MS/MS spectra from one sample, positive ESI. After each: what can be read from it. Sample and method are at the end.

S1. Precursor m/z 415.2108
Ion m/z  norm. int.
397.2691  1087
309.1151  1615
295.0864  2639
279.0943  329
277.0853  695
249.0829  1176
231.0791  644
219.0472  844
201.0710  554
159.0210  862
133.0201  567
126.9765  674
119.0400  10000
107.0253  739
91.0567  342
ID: Ion formula C24H31O6+; adduct and structure open. This scan alone may not settle the call. Much of the strong signal is not assigned to this ion. RT = 1166 s

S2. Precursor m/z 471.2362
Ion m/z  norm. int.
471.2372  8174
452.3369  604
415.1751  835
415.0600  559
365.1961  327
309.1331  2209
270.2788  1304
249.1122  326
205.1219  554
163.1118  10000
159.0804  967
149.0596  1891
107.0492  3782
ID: C27H35O7+; most likely C27H34O7 as [M+H]+. No structure assigned. Confidence 0.75. RT = 1170 s.
Assigned peaks: m/z 471.2372 C27H35O7+ precursor; m/z 415.1751 C23H27O7+; m/z 309.1331 C16H21O6+; m/z 205.1219 C13H17O2+; m/z 163.1118 C11H15O+; m/z 159.0804 C11H11O+; m/z 149.0596 C9H9O2+; m/z 107.0492 C7H7O+
Chance of each structure for C27H34O7 [M+H]+: CC(C)(C)c1cc(CCC(=O)OCC2(COC(=O)CCc3ccc(O)cc3)COC2)ccc1O (in silico), p=0.17; none of these, p=0.83

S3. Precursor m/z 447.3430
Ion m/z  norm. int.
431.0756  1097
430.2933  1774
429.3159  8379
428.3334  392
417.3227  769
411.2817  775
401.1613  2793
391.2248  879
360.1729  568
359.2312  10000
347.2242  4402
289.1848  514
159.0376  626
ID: Tentative composition C26H48NaO4+. This scan alone may not settle the call. Much of the strong signal is not assigned to this ion. RT = 1181 s

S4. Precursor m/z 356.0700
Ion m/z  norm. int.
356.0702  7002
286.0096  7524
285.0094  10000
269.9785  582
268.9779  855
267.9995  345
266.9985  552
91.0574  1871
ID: Reads as inorganic or metal-containing ion. This scan alone may not settle the call. Confidence 0.57. RT = 1181 s

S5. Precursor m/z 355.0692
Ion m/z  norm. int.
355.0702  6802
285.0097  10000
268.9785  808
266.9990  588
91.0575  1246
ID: Reads as siloxane background ion. Confidence 0.95. RT = 1190 s

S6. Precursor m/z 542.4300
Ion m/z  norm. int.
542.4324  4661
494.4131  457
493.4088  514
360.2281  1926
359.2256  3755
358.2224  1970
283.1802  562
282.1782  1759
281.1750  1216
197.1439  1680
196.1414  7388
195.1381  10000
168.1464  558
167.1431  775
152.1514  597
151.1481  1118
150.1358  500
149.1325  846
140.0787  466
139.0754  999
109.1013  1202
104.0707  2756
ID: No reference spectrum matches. No formula scored well. Fragments with one fitting formula: 167.1431 C11H19O+, 151.1481 C11H19+, 149.1325 C11H17+, 109.1013 C8H13+, 104.0707 C4H10NO2+. RT = 1192 s

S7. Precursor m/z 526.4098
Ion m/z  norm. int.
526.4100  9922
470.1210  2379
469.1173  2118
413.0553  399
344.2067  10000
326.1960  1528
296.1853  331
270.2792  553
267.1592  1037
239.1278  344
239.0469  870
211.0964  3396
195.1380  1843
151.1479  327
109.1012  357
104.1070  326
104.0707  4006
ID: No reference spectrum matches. Formula candidates: C30H56NO6+ (score 0.88, explains 78%). If right, neutral C30H55NO6, [M+H]+. Assuming C30H56NO6+: assigned ions: 344.2067 C17H30NO6+, 326.1960 C17H28NO5+, 270.2792 C17H36NO+, 267.1592 C15H23O4+, 211.0964 C11H15O4+, 195.1380 C12H19O2+, 104.0707 C4H10NO2+. RT = 1196 s

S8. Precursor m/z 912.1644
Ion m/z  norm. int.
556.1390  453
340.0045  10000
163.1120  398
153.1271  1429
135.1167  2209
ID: [M+H]+ of C27H44N7O20P3S; a weak lead is 3-Hydroxy-3-methylglutaryl-CoA, CC(O)(CC(=O)O)CC(=O)SCCNC(=O)CCNC(=O)C(O)C(C)(C)COP(=O)(O)OP(=O)(O)OCC1OC(n2cnc3c(N)ncnc32)C(O)C1OP(=O)(O)O or something close to it. Confidence 0.54. RT = 1198 s.
Assigned peaks: m/z 135.1167 C10H15+
Chance of each structure for C27H44N7O20P3S [M+H]+: 3-Hydroxy-3-methylglutaryl-CoA, CC(O)(CC(=O)O)CC(=O)SCCNC(=O)CCNC(=O)C(O)C(C)(C)COP(=O)(O)OP(=O)(O)OCC1OC(n2cnc3c(N)ncnc32)C(O)C1OP(=O)(O)O, p=0.38; none of these, p=0.62

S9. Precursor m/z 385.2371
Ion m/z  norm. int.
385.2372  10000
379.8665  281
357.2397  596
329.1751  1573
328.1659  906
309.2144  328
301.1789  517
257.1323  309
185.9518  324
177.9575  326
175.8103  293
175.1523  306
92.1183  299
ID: Tentative composition C24H33O4+. RT = 1206 s

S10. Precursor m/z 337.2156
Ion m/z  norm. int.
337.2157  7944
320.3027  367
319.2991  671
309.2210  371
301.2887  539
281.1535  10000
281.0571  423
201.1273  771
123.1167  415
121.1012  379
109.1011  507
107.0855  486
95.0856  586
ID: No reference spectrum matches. Formula candidates: C23H29O2+ (score 0.86, explains 74%). Assuming C23H29O2+: assigned ions: 281.1535 C19H21O2+, 201.1273 C14H17O+, 123.1167 C9H15+, 109.1011 C8H13+, 107.0855 C8H11+, 95.0856 C7H11+. Losses from the precursor: C4H8 to 281.1535. RT = 1213 s

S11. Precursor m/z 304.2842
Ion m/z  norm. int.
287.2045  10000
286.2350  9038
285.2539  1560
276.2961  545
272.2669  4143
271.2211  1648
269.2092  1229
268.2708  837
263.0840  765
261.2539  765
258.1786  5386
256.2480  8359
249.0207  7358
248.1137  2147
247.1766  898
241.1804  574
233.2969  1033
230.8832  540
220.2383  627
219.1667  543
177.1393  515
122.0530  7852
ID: Ion formula C17H38NO3+; adduct and structure open. This scan alone may not settle the call. Much of the strong signal is not assigned to this ion. RT = 1216 s

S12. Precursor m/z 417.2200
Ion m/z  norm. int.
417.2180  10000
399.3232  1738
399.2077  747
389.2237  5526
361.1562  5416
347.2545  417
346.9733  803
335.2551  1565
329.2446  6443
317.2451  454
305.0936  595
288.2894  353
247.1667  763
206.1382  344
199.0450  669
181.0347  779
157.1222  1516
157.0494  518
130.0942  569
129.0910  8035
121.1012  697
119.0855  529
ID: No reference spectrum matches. No formula scored well. Fragments with one fitting formula: 157.1222 C9H17O2+, 129.0910 C7H13O2+, 121.1012 C9H13+, 119.0855 C9H11+. RT = 1223 s

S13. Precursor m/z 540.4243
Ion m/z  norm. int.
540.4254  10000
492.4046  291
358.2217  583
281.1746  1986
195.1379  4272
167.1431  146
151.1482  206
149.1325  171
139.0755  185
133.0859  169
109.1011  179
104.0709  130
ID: Tentative composition C31H58NO6+. Confidence 0.67. RT = 1224 s.
Assigned peaks: m/z 540.4254 C31H58NO6+ precursor; m/z 492.4046 C30H54NO4+; m/z 358.2217 C18H32NO6+; m/z 281.1746 C16H25O4+; m/z 195.1379 C12H19O2+; m/z 151.1482 C11H19+; m/z 149.1325 C11H17+; m/z 139.0755 C8H11O2+; m/z 109.1011 C8H13+

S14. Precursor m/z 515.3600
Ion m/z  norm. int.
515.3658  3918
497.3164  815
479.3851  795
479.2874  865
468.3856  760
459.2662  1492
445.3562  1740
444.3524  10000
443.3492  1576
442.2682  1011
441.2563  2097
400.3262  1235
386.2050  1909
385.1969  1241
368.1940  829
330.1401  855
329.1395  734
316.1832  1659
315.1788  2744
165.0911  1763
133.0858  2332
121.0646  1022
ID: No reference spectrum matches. No formula scored well. Fragments with one fitting formula: 133.0858 C6H13O3+, 121.0646 C8H9O+. RT = 1230 s

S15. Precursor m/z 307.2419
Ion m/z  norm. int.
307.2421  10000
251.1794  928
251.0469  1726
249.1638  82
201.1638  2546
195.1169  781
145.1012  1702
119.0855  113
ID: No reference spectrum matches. No formula scored well. Losses from the precursor: C4H8 to 251.1794. Fragments with one fitting formula: 145.1012 C11H13+. RT = 1236 s

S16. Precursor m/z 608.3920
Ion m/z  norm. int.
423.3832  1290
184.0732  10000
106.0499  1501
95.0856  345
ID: Tentative composition C30H59NO9P+. Likely class: Glycerophospholipids. Confidence 0.51. RT = 1242 s.
Assigned peaks: m/z 423.3832 C27H51O3+; m/z 184.0732 C5H15NO4P+; m/z 106.0499 C3H8NO3+

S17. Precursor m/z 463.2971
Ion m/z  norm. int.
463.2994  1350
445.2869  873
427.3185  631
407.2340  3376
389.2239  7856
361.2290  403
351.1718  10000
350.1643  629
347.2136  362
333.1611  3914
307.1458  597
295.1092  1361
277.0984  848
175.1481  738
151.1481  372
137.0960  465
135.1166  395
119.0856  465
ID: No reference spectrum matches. Formula candidates: C27H44O4P+ (score 0.39, explains 96%). Losses from the precursor: C4H8 to 407.2340. RT = 1246 s

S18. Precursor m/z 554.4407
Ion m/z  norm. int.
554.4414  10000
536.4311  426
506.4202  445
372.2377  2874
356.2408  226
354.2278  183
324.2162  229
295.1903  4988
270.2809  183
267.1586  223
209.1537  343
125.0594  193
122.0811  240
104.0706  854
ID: Tentative composition C32H60NO6+. This scan alone may not settle the call. Confidence 0.90. RT = 1246 s.
Assigned peaks: m/z 554.4414 C32H60NO6+ precursor; m/z 536.4311 C32H58NO5+; m/z 506.4202 C31H56NO4+; m/z 372.2377 C19H34NO6+; m/z 324.2162 C18H30NO4+; m/z 295.1903 C17H27O4+; m/z 267.1586 C15H23O4+; m/z 209.1537 C13H21O2+; m/z 122.0811 C4H12NO3+; m/z 104.0706 C4H10NO2+

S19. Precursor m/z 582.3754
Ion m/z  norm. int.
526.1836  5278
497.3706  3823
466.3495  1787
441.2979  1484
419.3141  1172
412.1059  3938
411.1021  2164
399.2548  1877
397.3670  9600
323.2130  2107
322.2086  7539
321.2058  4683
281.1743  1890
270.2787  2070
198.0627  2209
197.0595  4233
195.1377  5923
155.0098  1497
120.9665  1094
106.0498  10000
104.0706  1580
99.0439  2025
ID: Probably LPS 22:0, C28H56NO9P, as [M+H]+. Confidence 0.76. RT = 1248 s.
Assigned peaks: m/z 441.2979 C21H46O7P+; m/z 419.3141 C26H43O4+; m/z 397.3670 C25H49O3+; m/z 281.1743 C16H25O4+; m/z 270.2787 C17H36NO+; m/z 197.0595 C13H9O2+; m/z 195.1377 C12H19O2+; m/z 155.0098 C3H8O5P+; m/z 106.0498 C3H8NO3+; m/z 104.0706 C4H10NO2+; m/z 99.0439 C5H7O2+

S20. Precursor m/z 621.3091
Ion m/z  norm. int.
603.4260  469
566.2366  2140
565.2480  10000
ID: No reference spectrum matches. Formula candidates: C33H49O9S+ (score 0.12, explains 55%); C29H49O14+ (score 0.09, explains 49%). Losses from the precursor: C4H8 to 565.2480. RT = 1253 s

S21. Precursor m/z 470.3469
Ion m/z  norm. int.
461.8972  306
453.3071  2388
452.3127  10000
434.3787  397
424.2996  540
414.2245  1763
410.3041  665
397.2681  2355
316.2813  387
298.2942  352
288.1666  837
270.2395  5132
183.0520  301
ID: Tentative composition C26H48NO6+. RT = 1257 s

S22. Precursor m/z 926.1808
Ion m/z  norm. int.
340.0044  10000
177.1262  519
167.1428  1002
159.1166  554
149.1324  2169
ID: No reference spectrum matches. No formula scored well. Fragments with one fitting formula: 159.1166 C12H15+, 149.1324 C11H17+. RT = 1258 s

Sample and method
Source: Homo sapiens
Mass spectrometer: LTQ Orbitrap Velos
Study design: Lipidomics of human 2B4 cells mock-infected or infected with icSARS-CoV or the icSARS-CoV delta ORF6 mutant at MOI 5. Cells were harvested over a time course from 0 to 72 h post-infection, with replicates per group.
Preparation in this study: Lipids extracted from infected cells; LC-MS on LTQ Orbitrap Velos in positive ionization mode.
Dose: MOI 5
Material: cells
Method: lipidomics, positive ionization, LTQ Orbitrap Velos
Time: 48 h post-infection
Treatment: icSARS-CoV delta ORF6 mutant infection
Strain: 2B4
Title: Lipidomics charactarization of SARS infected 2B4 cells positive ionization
